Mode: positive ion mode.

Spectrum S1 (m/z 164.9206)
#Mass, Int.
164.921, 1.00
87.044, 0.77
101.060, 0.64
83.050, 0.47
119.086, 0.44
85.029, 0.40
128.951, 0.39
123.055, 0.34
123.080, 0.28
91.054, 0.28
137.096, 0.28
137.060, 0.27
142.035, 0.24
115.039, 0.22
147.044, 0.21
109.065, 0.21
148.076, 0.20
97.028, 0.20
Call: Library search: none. No formula scored well. tR 51 s.

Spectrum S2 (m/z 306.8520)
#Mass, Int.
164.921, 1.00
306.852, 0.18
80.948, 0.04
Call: Likely inorganic or metal-containing ion. (p = 0.80). tR 47 s.

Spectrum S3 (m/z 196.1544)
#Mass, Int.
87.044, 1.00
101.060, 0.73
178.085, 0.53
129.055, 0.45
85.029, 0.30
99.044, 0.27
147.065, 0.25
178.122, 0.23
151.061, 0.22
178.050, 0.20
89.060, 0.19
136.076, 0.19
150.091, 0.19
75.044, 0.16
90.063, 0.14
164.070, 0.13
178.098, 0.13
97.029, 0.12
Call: Best ion formula, uncertain: C8H22NO4+. tR 62 s.

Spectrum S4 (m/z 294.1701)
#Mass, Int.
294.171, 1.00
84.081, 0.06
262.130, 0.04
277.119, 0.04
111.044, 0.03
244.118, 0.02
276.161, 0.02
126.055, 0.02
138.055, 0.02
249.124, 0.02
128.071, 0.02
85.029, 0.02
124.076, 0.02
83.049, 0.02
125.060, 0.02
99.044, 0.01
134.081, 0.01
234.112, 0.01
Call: Best ion formula, uncertain: C16H24NO4+. (p = 0.80). tR 64 s.
Assigned peaks: 83.049 C5H7O+; 84.081 C5H10N+; 85.029 C4H5O2+; 99.044 C5H7O2+; 111.044 C6H7O2+; 124.076 C7H10NO+; 125.060 C7H9O2+; 126.055 C6H8NO2+; 128.071 C6H10NO2+; 134.081 C5H12NO3+; 138.055 C7H8NO2+; 234.112 C13H16NO3+ loss of C3H8O; 276.161 C16H22NO3+ loss of H2O; 294.171 precursor

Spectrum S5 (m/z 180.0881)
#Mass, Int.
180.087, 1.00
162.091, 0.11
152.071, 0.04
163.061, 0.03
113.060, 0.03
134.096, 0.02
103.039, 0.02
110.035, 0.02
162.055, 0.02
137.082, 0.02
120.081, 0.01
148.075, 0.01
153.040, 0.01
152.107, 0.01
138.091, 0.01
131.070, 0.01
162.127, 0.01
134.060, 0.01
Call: Likely formula C7H9N5O ([M+H]+, ion C7H10N5O+). tR 60 s.

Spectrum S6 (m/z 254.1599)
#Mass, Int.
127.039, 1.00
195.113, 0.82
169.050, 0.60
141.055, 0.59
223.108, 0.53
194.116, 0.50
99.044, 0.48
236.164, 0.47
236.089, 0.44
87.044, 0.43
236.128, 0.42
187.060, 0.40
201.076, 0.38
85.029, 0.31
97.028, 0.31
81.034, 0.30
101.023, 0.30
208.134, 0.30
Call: Best ion formula, uncertain: C10H24NO6+. The call may need more than this one scan. tR 57 s.

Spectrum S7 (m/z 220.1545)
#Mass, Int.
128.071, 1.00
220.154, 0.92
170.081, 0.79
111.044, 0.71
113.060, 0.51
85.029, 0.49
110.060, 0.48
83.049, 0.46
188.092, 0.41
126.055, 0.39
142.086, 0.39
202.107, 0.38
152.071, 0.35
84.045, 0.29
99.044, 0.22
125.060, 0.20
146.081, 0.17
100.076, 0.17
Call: Likely formula C10H21NO4 ([M+H]+, ion C10H22NO4+). (p = 0.78). tR 58 s.
Assigned peaks: 83.049 C5H7O+; 84.045 C4H6NO+; 85.029 C4H5O2+; 99.044 C5H7O2+; 100.076 C5H10NO+; 110.060 C6H8NO+; 111.044 C6H7O2+; 113.060 C6H9O2+; 125.060 C7H9O2+ loss of C3H13NO2; 142.086 C7H12NO2+ loss of C3H10O2; 146.081 C6H12NO3+ loss of C4H10O; 220.154 precursor

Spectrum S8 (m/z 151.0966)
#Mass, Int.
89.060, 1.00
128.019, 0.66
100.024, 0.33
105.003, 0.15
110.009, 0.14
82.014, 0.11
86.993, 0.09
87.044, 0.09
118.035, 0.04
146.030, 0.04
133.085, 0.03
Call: [M+H]+ of C6H14O4, probably Triethylene glycol, OCCOCCOCCO. tR 60 s.

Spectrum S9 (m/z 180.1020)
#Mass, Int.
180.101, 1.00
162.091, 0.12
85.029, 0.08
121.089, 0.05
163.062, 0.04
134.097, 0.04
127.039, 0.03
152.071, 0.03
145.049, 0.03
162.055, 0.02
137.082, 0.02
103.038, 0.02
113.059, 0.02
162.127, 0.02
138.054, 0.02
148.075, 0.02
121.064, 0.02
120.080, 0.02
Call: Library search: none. Formula candidates: C10H14NO2+, score 0.84. If right, neutral C10H13NO2, [M+H]+. Under C10H14NO2+: peaks explained: 162.091 C10H12NO+, 152.071 C8H10NO2+, 148.075 C9H10NO+, 138.054 C7H8NO2+, 134.097 C9H12N+, 121.064 C8H9O+, 120.080 C8H10N+, 113.059 C6H9O2+, 85.029 C4H5O2+. Precursor loses H2O to 162.091, C2H4 to 152.071, C3H6 to 138.054, CH2O2 to 134.097. tR 56 s.

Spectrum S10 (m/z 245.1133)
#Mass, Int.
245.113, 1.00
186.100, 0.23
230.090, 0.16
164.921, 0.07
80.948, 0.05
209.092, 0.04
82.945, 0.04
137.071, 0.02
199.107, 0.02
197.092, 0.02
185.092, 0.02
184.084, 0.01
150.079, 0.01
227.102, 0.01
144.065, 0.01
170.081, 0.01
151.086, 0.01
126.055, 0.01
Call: Likely palythine, COC1C(=N)CC(O)(CO)CC1=NCC(=O)O or a close isomer (C10H16N2O5, [M+H]+). Class: Carboxylic acids and derivatives. (p = 0.71). tR 47 s.
Assigned peaks: 126.055 C6H8NO2+; 137.071 C7H9N2O+; 144.065 C6H10NO3+; 151.086 C8H11N2O+ loss of C2H6O4; 170.081 C8H12NO3+ loss of C2H5NO2; 185.092 C8H13N2O3+ loss of C2H4O2; 197.092 C9H13N2O3+ loss of CH4O2; 199.107 C9H15N2O3+ loss of CH2O2; 209.092 C10H13N2O3+ loss of 2 H2O; 227.102 C10H15N2O4+ loss of H2O; 230.090 C9H14N2O5+•; 245.113 precursor
Candidates for C10H16N2O5 [M+H]+, with the chance of each: palythine, COC1C(=N)CC(O)(CO)CC1=NCC(=O)O, p=0.41; none of these, p=0.59

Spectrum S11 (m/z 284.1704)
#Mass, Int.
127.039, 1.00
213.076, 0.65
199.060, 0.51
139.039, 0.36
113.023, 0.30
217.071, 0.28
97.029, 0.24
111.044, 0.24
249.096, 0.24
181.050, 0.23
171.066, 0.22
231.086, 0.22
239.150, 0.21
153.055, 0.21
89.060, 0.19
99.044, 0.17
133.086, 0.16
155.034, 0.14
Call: Likely formula C11H22O7 ([M+NH4]+, ion C11H26NO7+). This scan alone may not settle the call. (p = 0.92). tR 55 s.
Assigned peaks: 89.060 C4H9O2+; 97.029 C5H5O2+; 99.044 C5H7O2+; 111.044 C6H7O2+; 113.023 C5H5O3+; 127.039 C6H7O3+; 133.086 C6H13O3+; 139.039 C7H7O3+; 153.055 C8H9O3+; 155.034 C7H7O4+; 171.066 C8H11O4+; 239.150 C10H23O6+ loss of CH3NO
Candidates for C11H22O7 [M+NH4]+, with the chance of each: O=COCCOCCOCCOCCOCCO (in silico), p=0.18; none of these, p=0.82

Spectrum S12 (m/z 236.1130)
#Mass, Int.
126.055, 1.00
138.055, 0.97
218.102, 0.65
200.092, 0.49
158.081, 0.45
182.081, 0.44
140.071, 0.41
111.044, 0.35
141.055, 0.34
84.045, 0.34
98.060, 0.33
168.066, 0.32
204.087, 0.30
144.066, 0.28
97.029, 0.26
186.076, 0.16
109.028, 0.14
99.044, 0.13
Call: Likely Methyl 2-acetamido-2-deoxy-glucopyranoside, COC1OC(CO)C(O)C(O)C1NC(C)=O or a close isomer (C9H17NO6, [M+H]+). Class: Organooxygen compounds. (p = 0.75). tR 53 s.
Assigned peaks: 84.045 C4H6NO+; 97.029 C5H5O2+; 98.060 C5H8NO+; 99.044 C5H7O2+; 109.028 C6H5O2+; 111.044 C6H7O2+; 126.055 C6H8NO2+; 138.055 C7H8NO2+ loss of C2H10O4; 140.071 C7H10NO2+ loss of C2H8O4; 141.055 C7H9O3+ loss of C2H9NO3; 144.066 C6H10NO3+ loss of C3H8O3; 158.081 C7H12NO3+ loss of C2H6O3; 168.066 C8H10NO3+ loss of CH8O3; 182.081 C9H12NO3+ loss of 3 H2O; 186.076 C8H12NO4+ loss of CH6O2; 200.092 C9H14NO4+ loss of 2 H2O; 204.087 C8H14NO5+ loss of CH4O; 218.102 C9H16NO5+ loss of H2O

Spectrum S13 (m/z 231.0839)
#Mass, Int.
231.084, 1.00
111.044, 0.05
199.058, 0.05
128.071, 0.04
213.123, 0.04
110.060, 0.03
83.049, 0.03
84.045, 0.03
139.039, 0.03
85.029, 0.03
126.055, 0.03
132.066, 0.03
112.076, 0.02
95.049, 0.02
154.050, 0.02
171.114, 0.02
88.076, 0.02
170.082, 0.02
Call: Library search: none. No formula scored well. Precursor loses CH4O to 199.058. By mass alone: 154.050 C7H8NO3+, 128.071 C6H10NO2+, 126.055 C6H8NO2+, 112.076 C6H10NO+, 110.060 C6H8NO+, 95.049 C6H7O+, 88.076 C4H10NO+, 84.045 C4H6NO+. Commonly read as 84.045 (glutamate or glutamine fragment), though other structures fit. tR 54 s.

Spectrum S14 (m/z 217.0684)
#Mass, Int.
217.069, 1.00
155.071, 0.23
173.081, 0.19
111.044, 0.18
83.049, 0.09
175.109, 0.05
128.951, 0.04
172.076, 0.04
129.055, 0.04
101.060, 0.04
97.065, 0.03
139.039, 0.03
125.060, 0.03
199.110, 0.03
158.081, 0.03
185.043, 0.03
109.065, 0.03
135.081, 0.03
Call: Likely formula C7H14O6 ([M+Na]+, ion C7H14NaO6+). tR 51 s.

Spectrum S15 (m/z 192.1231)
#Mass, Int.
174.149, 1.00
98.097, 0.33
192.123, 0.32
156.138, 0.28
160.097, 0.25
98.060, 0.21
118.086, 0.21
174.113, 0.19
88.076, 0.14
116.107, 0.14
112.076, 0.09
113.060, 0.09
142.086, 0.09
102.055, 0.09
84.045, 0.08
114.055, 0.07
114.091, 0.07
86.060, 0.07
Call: Likely formula C8H17NO4 ([M+H]+, ion C8H18NO4+). (p = 0.95). tR 49 s.
Assigned peaks: 84.045 C4H6NO+; 86.060 C4H8NO+; 88.076 C4H10NO+; 98.060 C5H8NO+ loss of C3H10O3; 98.097 C6H12N+ loss of C2H6O4; 102.055 C4H8NO2+ loss of C4H10O2; 112.076 C6H10NO+ loss of C2H8O3; 113.060 C6H9O2+ loss of C2H9NO2; 114.055 C5H8NO2+ loss of C3H10O2; 114.091 C6H12NO+ loss of C2H6O3; 116.107 C6H14NO+ loss of C2H4O3; 118.086 C5H12NO2+ loss of C3H6O2; 142.086 C7H12NO2+ loss of CH6O2; 160.097 C7H14NO3+ loss of CH4O; 174.113 C8H16NO3+ loss of H2O; 192.123 precursor

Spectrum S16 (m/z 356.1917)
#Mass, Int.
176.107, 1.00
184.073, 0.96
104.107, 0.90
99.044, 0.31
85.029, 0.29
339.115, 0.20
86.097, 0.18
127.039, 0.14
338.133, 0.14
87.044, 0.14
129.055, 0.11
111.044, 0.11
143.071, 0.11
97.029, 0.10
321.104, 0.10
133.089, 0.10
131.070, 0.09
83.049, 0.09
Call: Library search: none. No formula scored well. By mass alone: 143.071 C7H11O3+, 131.070 C6H11O3+, 129.055 C6H9O3+, 127.039 C6H7O3+, 111.044 C6H7O2+, 104.107 C5H14NO+, 99.044 C5H7O2+, 97.029 C5H5O2+, 87.044 C4H7O2+, 86.097 C5H12N+, 85.029 C4H5O2+, 83.049 C5H7O+. Commonly read as 104.107 (choline), though other structures fit. tR 57 s.

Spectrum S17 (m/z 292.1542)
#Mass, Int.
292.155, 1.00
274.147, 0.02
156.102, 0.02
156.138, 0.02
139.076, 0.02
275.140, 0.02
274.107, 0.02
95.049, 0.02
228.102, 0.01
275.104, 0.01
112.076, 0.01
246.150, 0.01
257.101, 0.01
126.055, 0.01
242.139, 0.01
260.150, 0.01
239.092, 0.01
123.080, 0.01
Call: Likely formula C16H21NO4 ([M+H]+, ion C16H22NO4+). (p = 0.73). tR 67 s.
Assigned peaks: 95.049 C6H7O+; 112.076 C6H10NO+; 123.080 C8H11O+; 126.055 C6H8NO2+; 139.076 C8H11O2+; 156.102 C8H14NO2+; 156.138 C9H18NO+; 228.102 C14H14NO2+ loss of C2H8O2; 242.139 C12H20NO4+ loss of C4H2; 246.150 C15H20NO2+ loss of CH2O2; 292.155 precursor

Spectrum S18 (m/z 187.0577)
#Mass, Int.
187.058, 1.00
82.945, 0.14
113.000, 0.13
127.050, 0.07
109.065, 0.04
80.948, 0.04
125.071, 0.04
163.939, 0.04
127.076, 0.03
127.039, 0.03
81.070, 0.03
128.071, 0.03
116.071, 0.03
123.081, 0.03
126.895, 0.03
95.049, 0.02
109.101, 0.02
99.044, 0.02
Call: Best ion formula, uncertain: C6H12NaO5+. This scan alone may not settle the call. tR 48 s.

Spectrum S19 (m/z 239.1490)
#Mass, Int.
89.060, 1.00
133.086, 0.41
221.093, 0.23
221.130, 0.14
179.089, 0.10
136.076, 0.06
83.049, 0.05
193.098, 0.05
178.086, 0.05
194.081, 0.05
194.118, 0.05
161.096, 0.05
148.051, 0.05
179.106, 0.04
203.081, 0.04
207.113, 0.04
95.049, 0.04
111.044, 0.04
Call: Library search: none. Formula candidates: C10H23O6+, score 0.35. By mass alone: 136.076 C8H10NO+, 133.086 C6H13O3+, 89.060 C4H9O2+. Commonly read as 133.086 (polyethylene glycol unit), 89.060 (polyethylene glycol unit), though other structures fit. tR 61 s.

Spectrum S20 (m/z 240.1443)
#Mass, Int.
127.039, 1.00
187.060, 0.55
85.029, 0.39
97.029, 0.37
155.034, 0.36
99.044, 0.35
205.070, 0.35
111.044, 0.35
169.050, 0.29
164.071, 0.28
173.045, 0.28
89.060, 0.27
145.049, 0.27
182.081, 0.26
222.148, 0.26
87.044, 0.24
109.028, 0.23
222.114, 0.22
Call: Best ion formula, uncertain: C9H22NO6+. The call may need more than this one scan. (p = 0.80). tR 52 s.
Assigned peaks: 85.029 C4H5O2+; 87.044 C4H7O2+; 89.060 C4H9O2+; 97.029 C5H5O2+; 99.044 C5H7O2+; 109.028 C6H5O2+; 111.044 C6H7O2+; 127.039 C6H7O3+; 145.049 C6H9O4+ loss of C3H13NO2

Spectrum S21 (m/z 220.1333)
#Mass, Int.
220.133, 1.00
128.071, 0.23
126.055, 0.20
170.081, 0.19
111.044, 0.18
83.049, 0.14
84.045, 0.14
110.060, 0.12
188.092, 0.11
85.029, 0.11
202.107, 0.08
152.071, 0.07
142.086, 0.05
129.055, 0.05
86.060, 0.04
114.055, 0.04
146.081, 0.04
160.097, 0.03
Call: Likely formula C13H17NO2 ([M+H]+, ion C13H18NO2+). (p = 0.78). tR 64 s.
Assigned peaks: 83.049 C5H7O+; 84.045 C4H6NO+; 85.029 C4H5O2+; 86.060 C4H8NO+; 110.060 C6H8NO+; 111.044 C6H7O2+; 114.055 C5H8NO2+; 126.055 C6H8NO2+ loss of C7H10; 128.071 C6H10NO2+ loss of C7H8; 142.086 C7H12NO2+ loss of C6H6; 152.071 C8H10NO2+ loss of C5H8; 220.133 precursor

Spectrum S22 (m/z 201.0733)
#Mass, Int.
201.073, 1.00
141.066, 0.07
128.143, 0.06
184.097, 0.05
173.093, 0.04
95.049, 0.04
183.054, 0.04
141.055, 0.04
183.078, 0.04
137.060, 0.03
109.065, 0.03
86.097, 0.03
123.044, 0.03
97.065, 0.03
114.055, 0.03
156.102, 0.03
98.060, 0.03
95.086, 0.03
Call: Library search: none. No formula scored well. By mass alone: 141.066 C6H9N2O2+, 98.060 C5H8NO+. tR 55 s.

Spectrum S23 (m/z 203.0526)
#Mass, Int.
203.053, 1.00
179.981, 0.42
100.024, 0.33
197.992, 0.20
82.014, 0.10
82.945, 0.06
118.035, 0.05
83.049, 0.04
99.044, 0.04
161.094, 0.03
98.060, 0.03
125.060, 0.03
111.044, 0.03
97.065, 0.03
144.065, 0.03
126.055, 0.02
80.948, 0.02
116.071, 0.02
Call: Best ion formula, uncertain: C6H12NaO6+. This scan alone may not settle the call. tR 49 s.

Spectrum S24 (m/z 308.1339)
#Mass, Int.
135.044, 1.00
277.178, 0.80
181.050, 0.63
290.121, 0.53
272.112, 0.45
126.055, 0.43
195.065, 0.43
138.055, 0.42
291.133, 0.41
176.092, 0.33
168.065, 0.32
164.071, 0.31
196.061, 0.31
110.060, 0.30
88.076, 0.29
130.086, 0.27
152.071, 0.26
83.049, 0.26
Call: Best ion formula, uncertain: C12H22NO8+. (p = 0.78). tR 57 s.
Assigned peaks: 83.049 C5H7O+; 88.076 C4H10NO+; 110.060 C6H8NO+; 126.055 C6H8NO2+; 130.086 C6H12NO2+; 135.044 C8H7O2+; 138.055 C7H8NO2+; 152.071 C8H10NO2+; 164.071 C9H10NO2+; 176.092 C7H14NO4+; 181.050 C9H9O4+; 195.065 C10H11O4+; 196.061 C9H10NO4+
Candidates for C12H21NO8 [M+H]+, with the chance of each: CC(=O)NC1C(O)CC(O)(C(=O)O)CC1C(O)C(O)CO, p=0.13; CC(=O)NC1C(O)CC(C)(C(=O)O)OC1C(O)C(O)CO, p=0.07; CC(=O)NC1C(C)CC(O)(C(=O)O)OC1C(O)C(O)CO, p=0.05; none of these, p=0.75

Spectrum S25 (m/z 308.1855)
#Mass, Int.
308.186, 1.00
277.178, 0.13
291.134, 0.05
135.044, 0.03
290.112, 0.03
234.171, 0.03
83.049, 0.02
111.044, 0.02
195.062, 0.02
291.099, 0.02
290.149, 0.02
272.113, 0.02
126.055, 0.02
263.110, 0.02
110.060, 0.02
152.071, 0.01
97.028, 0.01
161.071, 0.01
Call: Best ion formula, uncertain: C17H26NO4+. This scan alone may not settle the call. tR 62 s.

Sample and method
Source given for the study: Ocean Environmental Samples
Acquired on: Q Exactive
Method: Q Exactive
Title: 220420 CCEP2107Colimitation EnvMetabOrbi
